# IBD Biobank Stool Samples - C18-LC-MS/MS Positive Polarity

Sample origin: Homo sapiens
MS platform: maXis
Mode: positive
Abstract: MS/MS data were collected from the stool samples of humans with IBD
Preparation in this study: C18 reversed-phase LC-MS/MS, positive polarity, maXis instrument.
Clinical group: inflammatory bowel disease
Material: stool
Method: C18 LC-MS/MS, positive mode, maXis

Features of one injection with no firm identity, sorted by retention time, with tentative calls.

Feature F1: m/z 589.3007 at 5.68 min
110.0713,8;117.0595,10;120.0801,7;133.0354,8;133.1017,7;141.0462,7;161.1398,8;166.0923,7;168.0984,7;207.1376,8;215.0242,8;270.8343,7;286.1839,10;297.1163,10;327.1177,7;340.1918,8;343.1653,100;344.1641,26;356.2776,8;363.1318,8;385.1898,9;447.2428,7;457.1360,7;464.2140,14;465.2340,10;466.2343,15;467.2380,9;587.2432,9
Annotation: Best ion formula, uncertain: C33H41N4O6+. Class: Tetrapyrroles and derivatives. (p = 0.61).
Possible structures for C33H40N4O6 [M+H]+ (probability): C=CC1=C(C)C(CC2=NC(=Cc3[nH]c(CC4NC(=O)C(C)=C4CC)c(C)c3CCC(=O)O)C(CCC(=O)O)=C2C)NC1=O: 48%; something else: 52%
Peak formulas, by exact mass: m/z 110.0713 C5H8N3+; m/z 120.0801 C8H10N+; m/z 161.1398 C6H17N4O+; m/z 207.1376 C13H19O2+; m/z 297.1163 C12H17N4O5+; m/z 343.1653 C19H23N2O4+; m/z 344.1641 C23H22NO2+; m/z 363.1318 C21H19N2O4+; m/z 385.1898 C25H25N2O2+; m/z 447.2428 C31H31N2O+; m/z 464.2140 C26H30N3O5+; m/z 465.2340 C27H33N2O5+; m/z 467.2380 C28H35O6+

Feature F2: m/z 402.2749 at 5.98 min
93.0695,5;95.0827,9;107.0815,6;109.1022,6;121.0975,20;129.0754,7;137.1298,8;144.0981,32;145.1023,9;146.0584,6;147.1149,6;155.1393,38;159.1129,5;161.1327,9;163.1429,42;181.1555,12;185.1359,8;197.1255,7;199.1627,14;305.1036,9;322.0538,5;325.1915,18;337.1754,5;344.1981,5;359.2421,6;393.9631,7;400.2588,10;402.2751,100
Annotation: Small ions: 163.1429 C7H19N2O2+, 161.1327 C12H17+, 93.0695 C7H9+.

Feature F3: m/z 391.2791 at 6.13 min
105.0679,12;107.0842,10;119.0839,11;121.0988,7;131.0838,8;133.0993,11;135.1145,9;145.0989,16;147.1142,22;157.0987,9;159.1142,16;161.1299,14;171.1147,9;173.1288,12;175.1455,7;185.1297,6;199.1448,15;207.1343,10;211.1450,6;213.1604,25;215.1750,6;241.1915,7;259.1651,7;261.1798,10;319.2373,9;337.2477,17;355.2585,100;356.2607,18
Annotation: Mass differences fit 2 H2O to 355.2585, 3 H2O to 337.2477. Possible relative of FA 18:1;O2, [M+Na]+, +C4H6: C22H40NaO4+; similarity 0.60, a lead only.

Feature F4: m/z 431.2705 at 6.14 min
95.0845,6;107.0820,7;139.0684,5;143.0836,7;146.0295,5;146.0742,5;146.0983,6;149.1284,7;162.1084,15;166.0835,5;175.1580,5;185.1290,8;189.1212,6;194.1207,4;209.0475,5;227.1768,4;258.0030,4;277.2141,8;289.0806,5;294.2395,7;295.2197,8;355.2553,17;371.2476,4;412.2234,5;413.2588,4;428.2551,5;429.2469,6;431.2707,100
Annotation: Mass differences fit H2O to 413.2588, C2H4O2 to 371.2476. Small ions: 95.0845 C7H11+.

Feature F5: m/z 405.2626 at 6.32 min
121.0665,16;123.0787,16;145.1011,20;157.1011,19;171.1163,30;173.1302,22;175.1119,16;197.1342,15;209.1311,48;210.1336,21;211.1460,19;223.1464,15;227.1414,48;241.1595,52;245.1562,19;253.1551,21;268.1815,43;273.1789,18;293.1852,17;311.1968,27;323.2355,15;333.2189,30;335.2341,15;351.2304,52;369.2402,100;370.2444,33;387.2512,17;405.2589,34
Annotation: Composition C24H37O5+; not identified further. This scan alone may not settle the call. (p = 0.97).
Peak formulas, by exact mass: m/z 145.1011 C11H13+; m/z 157.1011 C12H13+; m/z 171.1163 C13H15+; m/z 175.1119 C12H15O+; m/z 209.1311 C16H17+; m/z 211.1460 C16H19+; m/z 227.1414 C16H19O+; m/z 268.1815 C19H24O+•; m/z 323.2355 C23H31O+ loss of CH6O4; m/z 333.2189 C24H29O+ loss of H8O4; m/z 351.2304 C24H31O2+ loss of 3 H2O; m/z 369.2402 C24H33O3+ loss of 2 H2O; m/z 387.2512 C24H35O4+ loss of H2O; m/z 405.2589 C24H37O5+ (precursor)

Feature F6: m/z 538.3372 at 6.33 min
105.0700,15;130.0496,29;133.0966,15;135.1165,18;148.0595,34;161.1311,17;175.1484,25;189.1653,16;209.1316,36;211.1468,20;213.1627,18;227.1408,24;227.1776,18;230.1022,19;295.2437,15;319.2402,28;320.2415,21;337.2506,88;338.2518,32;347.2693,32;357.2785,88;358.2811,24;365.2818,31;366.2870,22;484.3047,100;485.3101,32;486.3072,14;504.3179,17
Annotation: Tentatively Glu-CA, CC(CCC(=O)NC(CCC(=O)O)C(=O)O)C1CCC2C3C(O)CC4CC(O)CCC4(C)C3CC(O)C12C (C29H47NO8, [M+H]+). Class: Steroids and steroid derivatives. (p = 0.54).
Possible structures for C29H47NO8 [M+H]+ (probability): Glu-CA, CC(CCC(=O)NC(CCC(=O)O)C(=O)O)C1CCC2C3C(O)CC4CC(O)CCC4(C)C3CC(O)C12C: 54%; something else: 46%
Peak formulas, by exact mass: m/z 105.0700 C8H9+; m/z 130.0496 C5H8NO3+; m/z 135.1165 C10H15+; m/z 148.0595 C5H10NO4+; m/z 161.1311 C12H17+; m/z 175.1484 C13H19+; m/z 209.1316 C16H17+; m/z 211.1468 C16H19+; m/z 213.1627 C16H21+; m/z 227.1408 C16H19O+; m/z 227.1776 C17H23+; m/z 230.1022 C10H16NO5+; m/z 320.2415 C16H34NO5+; m/z 357.2785 C24H37O2+; m/z 365.2818 C26H37O+; m/z 484.3047 C29H42NO5+ loss of 3 H2O

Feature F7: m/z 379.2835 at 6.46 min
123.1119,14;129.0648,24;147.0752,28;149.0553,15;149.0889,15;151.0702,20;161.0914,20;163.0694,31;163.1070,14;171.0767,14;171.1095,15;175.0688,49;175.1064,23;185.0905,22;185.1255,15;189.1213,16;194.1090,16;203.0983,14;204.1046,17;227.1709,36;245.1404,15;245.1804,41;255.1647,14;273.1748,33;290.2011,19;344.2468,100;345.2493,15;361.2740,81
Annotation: Best ion formula, uncertain: C23H39O4+. Some main peaks are unassigned, so the spectrum may be mixed.

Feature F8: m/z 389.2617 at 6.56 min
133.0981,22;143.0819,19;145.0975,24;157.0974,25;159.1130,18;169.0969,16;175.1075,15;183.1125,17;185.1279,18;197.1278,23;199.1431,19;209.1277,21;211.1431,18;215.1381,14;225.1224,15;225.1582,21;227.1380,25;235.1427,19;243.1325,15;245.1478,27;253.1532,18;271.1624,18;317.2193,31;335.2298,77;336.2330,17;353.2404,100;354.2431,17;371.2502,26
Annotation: Mass differences fit H2O to 371.2502, 2 H2O to 353.2404, 3 H2O to 335.2298. Ranked ion formulas (unconfirmed): C19H37N2O6+ (87% of fragment height).

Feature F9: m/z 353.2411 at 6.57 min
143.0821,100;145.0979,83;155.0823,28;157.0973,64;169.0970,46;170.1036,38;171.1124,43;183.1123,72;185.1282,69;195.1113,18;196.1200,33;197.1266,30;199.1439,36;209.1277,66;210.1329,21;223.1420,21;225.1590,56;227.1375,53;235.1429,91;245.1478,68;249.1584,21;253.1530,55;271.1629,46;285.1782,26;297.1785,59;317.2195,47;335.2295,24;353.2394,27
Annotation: Mass differences fit H2O to 335.2295, 2 H2O to 317.2195, C4H8 to 297.1785, C5H8 to 285.1782.

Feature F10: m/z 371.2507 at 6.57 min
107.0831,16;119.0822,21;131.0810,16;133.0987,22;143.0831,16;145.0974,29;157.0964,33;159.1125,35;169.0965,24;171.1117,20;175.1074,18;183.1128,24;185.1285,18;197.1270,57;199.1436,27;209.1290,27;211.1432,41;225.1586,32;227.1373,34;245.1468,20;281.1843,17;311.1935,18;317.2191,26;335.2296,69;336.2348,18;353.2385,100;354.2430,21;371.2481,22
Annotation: Mass differences fit H2O to 353.2385, 2 H2O to 335.2296, 3 H2O to 317.2191. Ranked ion formulas (unconfirmed): C17H34F3N2O3+ (83% of fragment height).

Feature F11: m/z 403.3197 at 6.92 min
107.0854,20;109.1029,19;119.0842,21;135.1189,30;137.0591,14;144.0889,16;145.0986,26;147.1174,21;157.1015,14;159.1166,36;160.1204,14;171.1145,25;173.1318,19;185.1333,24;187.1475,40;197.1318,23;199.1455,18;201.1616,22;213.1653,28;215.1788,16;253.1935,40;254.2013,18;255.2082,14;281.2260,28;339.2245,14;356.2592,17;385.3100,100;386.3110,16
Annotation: Composition C26H43O3+; not identified further.

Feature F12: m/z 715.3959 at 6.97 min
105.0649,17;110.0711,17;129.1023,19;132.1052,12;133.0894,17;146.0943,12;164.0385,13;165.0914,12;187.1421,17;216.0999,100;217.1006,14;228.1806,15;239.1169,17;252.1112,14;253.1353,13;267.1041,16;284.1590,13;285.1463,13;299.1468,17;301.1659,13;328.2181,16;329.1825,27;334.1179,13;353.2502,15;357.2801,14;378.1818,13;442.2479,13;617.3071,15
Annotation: Small ions: 129.1023 C6H13N2O+, 105.0649 C3H9N2O2+.

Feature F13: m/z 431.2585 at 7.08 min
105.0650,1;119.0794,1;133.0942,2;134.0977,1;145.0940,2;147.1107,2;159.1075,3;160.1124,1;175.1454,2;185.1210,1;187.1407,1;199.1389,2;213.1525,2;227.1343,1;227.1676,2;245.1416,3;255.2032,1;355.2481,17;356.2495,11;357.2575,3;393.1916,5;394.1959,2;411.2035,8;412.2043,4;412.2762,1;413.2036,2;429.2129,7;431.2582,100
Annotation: Mass differences fit C2H2O3 to 357.2575. Small ions: 105.0650 C3H9N2O2+.

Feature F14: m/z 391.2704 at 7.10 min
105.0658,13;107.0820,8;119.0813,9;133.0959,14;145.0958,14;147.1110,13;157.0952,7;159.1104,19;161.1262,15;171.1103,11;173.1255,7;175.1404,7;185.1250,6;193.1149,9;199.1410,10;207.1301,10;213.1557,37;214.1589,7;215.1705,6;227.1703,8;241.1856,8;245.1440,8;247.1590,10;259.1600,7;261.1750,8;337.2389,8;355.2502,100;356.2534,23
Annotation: Mass differences fit 2 H2O to 355.2502. Small ions: 145.0958 C6H13N2O2+, 133.0959 C5H13N2O2+.

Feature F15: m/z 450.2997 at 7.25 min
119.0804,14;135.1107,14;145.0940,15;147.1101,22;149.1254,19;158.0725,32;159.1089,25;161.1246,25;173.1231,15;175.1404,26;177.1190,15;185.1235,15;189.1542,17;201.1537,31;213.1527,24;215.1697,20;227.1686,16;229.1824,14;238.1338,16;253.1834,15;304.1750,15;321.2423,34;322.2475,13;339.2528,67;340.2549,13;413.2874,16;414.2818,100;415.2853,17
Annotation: Small ions: 119.0804 C4H11N2O2+.

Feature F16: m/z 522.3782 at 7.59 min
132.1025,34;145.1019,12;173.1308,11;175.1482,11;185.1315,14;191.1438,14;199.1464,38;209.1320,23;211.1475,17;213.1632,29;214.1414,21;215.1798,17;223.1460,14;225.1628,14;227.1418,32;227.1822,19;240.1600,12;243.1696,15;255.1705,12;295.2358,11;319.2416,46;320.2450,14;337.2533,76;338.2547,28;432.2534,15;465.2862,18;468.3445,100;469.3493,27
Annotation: Leucocholic acid, CC(C)CC(NC(=O)CCC(C)C1CCC2C3C(O)CC4CC(O)CCC4(C)C3CC(O)C12C)C(=O)O or a close isomer (C30H51NO6, [M+H]+).

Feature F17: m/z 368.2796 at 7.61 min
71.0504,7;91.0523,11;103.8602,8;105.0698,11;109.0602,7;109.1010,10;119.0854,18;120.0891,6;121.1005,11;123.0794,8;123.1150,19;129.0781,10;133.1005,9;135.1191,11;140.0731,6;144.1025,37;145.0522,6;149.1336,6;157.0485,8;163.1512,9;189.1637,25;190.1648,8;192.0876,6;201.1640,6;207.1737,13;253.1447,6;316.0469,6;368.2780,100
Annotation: Composition C21H38NO4+; not identified further.

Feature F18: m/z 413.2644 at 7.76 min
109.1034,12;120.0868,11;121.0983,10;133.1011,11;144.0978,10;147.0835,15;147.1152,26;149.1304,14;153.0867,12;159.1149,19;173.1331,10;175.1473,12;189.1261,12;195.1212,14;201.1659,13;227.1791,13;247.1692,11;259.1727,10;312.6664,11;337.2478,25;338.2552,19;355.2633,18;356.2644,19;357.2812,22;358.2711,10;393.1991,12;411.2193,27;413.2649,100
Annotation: Ion C24H38NaO4+, likely [M+Na]+ of C24H38O4; structure open.

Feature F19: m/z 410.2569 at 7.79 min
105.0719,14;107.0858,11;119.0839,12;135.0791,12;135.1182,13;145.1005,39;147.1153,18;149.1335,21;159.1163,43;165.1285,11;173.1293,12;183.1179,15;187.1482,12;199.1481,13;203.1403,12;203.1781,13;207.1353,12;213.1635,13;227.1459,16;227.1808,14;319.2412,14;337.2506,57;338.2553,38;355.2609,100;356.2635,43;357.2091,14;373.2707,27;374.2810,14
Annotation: Mass differences fit HCl to 374.2810. Small ions: 159.1163 C12H15+, 145.1005 C11H13+, 107.0858 C8H11+.
